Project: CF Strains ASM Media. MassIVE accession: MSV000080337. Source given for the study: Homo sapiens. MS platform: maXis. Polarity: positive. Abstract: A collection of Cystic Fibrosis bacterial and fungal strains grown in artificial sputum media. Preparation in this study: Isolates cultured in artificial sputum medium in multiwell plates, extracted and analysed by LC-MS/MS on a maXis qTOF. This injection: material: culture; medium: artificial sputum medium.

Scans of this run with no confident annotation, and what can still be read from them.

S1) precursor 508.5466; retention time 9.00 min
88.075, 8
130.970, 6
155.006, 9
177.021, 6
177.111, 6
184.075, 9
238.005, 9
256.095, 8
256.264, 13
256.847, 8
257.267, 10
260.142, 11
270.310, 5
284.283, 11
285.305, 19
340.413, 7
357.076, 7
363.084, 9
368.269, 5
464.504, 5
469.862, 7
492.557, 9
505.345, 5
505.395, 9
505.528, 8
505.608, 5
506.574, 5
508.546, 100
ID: Ranked ion formulas (unconfirmed): C34H70NO+ (33% of fragment height). Low-mass fragments fit 88.075 C4H10NO+.

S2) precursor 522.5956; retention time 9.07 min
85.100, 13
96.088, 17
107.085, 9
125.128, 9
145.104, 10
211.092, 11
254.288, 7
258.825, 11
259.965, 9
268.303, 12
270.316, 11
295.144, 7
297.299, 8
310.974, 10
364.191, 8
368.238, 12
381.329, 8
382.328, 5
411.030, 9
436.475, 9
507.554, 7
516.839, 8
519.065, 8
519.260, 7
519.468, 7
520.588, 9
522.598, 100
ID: Tentative composition C36H76N+. A better scan would help confirm this.

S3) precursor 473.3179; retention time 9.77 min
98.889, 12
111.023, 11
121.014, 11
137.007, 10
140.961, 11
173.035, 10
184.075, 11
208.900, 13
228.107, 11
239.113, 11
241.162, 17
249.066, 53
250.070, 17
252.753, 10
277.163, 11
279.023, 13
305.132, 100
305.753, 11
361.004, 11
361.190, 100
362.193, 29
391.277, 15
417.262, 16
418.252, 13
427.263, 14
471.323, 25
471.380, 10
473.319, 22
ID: Ion formula C29H46O3P+; adduct and structure open. A better scan would help confirm this.

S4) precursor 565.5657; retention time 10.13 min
117.959, 11
131.041, 13
147.154, 12
157.042, 11
175.148, 11 C13H19+
183.797, 10
212.238, 13 C14H30N+
235.195, 12
242.278, 10
271.287, 11
281.291, 33
282.278, 93 C18H36NO+
283.286, 11
284.293, 10 C18H38NO+
299.308, 23 C18H39N2O+
303.803, 10
309.324, 20
310.310, 100 C20H40NO+
310.352, 22
311.313, 42
327.338, 20 C20H43N2O+
330.984, 10
354.238, 10
399.171, 13
420.263, 11
548.553, 14
562.323, 20
563.376, 18
ID: [M+H]+ of C36H72N2O2; a weak lead is N-[2-(hexadecanoylamino)ethyl]octadecanamide, CCCCCCCCCCCCCCCCCC(=O)NCCNC(=O)CCCCCCCCCCCCCCC or something close to it. A better scan would help confirm this.
Candidates for C36H72N2O2 [M+H]+, with the chance of each: N-[2-(hexadecanoylamino)ethyl]octadecanamide, CCCCCCCCCCCCCCCCCC(=O)NCCNC(=O)CCCCCCCCCCCCCCC: 0.69; none of these: 0.31

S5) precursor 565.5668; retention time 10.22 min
71.915, 5
101.001, 5
117.088, 5
121.101, 5 C9H13+
127.147, 6 C9H19+
162.046, 5
185.152, 4 C11H21O2+
192.139, 5 C12H18NO+
197.882, 5
276.267, 5 C19H34N+
281.297, 17 C18H37N2+
282.280, 100 C18H36NO+
283.282, 27
284.297, 12 C18H38NO+
285.281, 5 C18H37O2+
285.307, 5
299.306, 21 C18H39N2O+
300.303, 5
309.295, 5
309.329, 24 C20H41N2+
310.311, 94 C20H40NO+
311.314, 35
312.317, 10
327.335, 26 C20H43N2O+
327.374, 9 C21H47N2+
328.339, 6
339.142, 5
508.541, 4
ID: [M+H]+ of C36H72N2O2; probably N-[2-(hexadecanoylamino)ethyl]octadecanamide, CCCCCCCCCCCCCCCCCC(=O)NCCNC(=O)CCCCCCCCCCCCCCC or a near isomer.
Candidates for C36H72N2O2 [M+H]+, with the chance of each: N-[2-(hexadecanoylamino)ethyl]octadecanamide, CCCCCCCCCCCCCCCCCC(=O)NCCNC(=O)CCCCCCCCCCCCCCC: 0.71; none of these: 0.29

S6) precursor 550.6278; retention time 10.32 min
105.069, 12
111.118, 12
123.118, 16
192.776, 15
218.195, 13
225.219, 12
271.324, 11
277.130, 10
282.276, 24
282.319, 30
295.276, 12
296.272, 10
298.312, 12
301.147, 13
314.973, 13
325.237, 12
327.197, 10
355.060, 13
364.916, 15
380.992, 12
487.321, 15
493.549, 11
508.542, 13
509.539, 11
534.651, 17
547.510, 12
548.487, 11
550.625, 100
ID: Tentative composition C38H80N+. Much of the strong signal is not assigned to this ion.

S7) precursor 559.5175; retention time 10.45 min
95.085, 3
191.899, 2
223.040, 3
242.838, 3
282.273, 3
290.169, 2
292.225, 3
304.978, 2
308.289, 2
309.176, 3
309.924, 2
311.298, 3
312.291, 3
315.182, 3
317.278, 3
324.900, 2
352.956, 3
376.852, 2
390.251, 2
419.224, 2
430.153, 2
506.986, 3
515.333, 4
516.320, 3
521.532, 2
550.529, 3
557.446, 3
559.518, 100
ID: Ion formula C34H68N2NaO2+; adduct and structure open. Another ion of the same compound would help confirm this.

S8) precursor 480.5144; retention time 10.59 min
88.110, 1
93.069, 1 C7H9+
95.085, 1 C7H11+
102.092, 2 C5H12NO+
116.111, 1
121.101, 1 C9H13+
130.119, 1
181.953, 1
196.968, 1
228.233, 4 C14H30NO+
242.281, 1
254.291, 1
256.057, 1
256.263, 16 C16H34NO+
257.266, 3
257.300, 1
258.289, 1
270.895, 1
271.166, 1
284.297, 4 C18H38NO+
298.308, 1 C19H40NO+
363.190, 1
381.303, 1
407.307, 1
408.496, 1
416.055, 1
421.710, 1
480.514, 100 C32H66NO+ precursor
ID: Likely formula C32H65NO ([M+H]+, ion C32H66NO+).
Candidates for C32H65NO [M+H]+, with the chance of each: N-hexadecylhexadecanamide, CCCCCCCCCCCCCCCCNC(=O)CCCCCCCCCCCCCCC: 0.45; N-octadecyltetradecanamide, CCCCCCCCCCCCCCCCCCNC(=O)CCCCCCCCCCCCC: 0.08; N-tetradecyloctadecanamide, CCCCCCCCCCCCCCCCCC(=O)NCCCCCCCCCCCCCC: 0.08; none of these: 0.39

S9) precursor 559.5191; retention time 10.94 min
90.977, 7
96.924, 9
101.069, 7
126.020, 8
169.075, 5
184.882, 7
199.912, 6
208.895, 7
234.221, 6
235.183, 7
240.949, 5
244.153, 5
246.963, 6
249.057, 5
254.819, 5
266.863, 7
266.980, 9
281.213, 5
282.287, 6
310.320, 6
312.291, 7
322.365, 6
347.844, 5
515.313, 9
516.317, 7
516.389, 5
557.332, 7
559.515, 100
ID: Tentative composition C34H68N2NaO2+. Another ion of the same compound would help confirm this.

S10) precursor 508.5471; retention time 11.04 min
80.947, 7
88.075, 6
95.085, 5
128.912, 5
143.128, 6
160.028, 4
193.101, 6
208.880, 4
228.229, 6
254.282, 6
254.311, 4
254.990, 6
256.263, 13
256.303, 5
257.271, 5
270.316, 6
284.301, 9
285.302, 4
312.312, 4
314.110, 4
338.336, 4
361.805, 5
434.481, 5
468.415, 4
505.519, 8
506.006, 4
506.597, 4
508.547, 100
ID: Tentative composition C34H70NO+. A better scan would help confirm this.

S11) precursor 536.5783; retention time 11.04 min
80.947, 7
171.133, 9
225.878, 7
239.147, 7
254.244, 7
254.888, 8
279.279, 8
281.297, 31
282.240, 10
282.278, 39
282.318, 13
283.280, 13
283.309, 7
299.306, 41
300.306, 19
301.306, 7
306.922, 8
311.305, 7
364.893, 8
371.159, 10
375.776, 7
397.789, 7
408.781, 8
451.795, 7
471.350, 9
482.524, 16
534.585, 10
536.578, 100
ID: Tentative composition C36H74NO+. A better scan would help confirm this.

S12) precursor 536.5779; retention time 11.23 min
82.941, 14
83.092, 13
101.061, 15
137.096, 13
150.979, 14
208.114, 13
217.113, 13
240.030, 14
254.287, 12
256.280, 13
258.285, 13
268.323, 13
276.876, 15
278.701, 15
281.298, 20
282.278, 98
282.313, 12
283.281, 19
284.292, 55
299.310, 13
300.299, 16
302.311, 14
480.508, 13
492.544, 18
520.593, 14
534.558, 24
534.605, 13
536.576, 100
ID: Tentative composition C36H74NO+. Much of the strong signal is not assigned to this ion.

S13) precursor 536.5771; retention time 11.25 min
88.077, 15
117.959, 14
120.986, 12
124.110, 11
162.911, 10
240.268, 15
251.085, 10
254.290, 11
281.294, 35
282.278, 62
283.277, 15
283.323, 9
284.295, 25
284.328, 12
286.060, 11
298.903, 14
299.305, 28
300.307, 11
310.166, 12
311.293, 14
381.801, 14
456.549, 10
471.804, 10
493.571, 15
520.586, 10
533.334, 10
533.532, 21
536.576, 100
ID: Neutral losses: HNCO to 493.571. Low-mass fragments fit 88.077 C4H10NO+.

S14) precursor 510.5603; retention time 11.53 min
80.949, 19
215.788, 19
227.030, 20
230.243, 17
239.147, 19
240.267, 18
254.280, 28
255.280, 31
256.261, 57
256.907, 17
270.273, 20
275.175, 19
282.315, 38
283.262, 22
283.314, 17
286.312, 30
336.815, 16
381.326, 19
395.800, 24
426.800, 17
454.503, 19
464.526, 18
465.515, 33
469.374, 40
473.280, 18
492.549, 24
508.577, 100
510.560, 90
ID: Tentative composition C34H72NO+. Much of the strong signal is not assigned to this ion.

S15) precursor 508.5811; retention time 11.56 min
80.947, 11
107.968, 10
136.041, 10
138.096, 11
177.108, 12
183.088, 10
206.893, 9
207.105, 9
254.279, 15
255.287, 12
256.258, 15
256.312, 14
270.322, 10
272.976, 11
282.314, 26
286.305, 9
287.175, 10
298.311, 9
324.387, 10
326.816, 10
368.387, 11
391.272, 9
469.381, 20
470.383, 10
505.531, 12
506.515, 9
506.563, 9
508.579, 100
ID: Tentative composition C35H74N+. Much of the strong signal is not assigned to this ion.

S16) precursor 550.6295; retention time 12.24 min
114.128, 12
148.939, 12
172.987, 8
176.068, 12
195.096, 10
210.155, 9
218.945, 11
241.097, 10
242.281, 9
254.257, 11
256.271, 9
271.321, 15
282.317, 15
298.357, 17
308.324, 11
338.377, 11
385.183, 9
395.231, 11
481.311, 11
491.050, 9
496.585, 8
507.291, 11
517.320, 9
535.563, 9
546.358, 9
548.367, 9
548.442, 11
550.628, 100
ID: Tentative composition C38H80N+.

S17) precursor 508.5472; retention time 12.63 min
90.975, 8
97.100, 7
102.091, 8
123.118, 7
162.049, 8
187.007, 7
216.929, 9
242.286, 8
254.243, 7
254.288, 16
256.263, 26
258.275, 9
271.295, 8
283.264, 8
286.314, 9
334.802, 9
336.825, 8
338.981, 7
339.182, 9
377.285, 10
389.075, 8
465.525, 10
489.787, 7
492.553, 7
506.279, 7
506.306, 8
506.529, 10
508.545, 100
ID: Tentative composition C34H70NO+. A better scan would help confirm this.

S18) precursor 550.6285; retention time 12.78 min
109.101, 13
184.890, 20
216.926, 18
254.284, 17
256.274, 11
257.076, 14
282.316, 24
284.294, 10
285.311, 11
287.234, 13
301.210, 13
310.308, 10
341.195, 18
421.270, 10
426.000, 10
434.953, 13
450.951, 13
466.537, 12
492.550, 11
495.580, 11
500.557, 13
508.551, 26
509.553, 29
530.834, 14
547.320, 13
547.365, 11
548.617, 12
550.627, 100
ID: Tentative composition C38H80N+. Much of the strong signal is not assigned to this ion.

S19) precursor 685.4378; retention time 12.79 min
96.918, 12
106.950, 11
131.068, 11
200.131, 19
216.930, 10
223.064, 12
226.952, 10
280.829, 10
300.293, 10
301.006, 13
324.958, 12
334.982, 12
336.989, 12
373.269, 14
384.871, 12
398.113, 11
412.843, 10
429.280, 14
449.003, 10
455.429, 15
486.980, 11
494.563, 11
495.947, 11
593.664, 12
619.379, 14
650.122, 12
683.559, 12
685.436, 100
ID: Ion formula C42H63NaO4P+; adduct and structure open. Another ion of the same compound would help confirm this. Much of the strong signal is not assigned to this ion.

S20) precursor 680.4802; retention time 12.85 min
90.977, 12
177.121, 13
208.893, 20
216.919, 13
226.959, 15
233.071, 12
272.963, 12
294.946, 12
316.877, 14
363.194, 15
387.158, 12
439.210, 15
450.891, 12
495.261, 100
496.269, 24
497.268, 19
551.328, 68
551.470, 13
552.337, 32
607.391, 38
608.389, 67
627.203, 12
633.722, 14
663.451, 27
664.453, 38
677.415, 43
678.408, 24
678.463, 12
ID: Tentative composition C42H67NO4P+.
